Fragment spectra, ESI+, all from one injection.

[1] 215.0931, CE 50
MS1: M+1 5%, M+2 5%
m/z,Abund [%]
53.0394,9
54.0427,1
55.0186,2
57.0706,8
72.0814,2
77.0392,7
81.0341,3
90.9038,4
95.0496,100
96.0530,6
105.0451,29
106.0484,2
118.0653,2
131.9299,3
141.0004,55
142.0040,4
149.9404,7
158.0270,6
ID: Not annotated. Observed at 738 s.

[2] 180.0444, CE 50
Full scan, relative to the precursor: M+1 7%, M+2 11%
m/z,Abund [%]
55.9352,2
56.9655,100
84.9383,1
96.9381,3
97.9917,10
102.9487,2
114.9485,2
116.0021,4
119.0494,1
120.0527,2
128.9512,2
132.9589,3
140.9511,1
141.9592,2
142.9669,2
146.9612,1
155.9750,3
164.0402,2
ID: Reads as calcium adduct ion (CaC6H10N3O+). Estimated probability 0.90. Observed at 738 s.

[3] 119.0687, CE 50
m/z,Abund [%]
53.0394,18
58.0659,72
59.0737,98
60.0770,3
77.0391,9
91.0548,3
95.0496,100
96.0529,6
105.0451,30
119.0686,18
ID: Composition C8H8N+; not identified further. The selected precursor is its M+1 isotope peak. The spectrum may be mixed. Observed at 737 s.

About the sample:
Acquired on: Thermo Q Exactive HF hybrid Orbitrap
Run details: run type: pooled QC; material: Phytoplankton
Dataset: Kīlauea lava fuels phytoplankton bloom in the North Pacific Ocean - study of particulate metabolites
Repository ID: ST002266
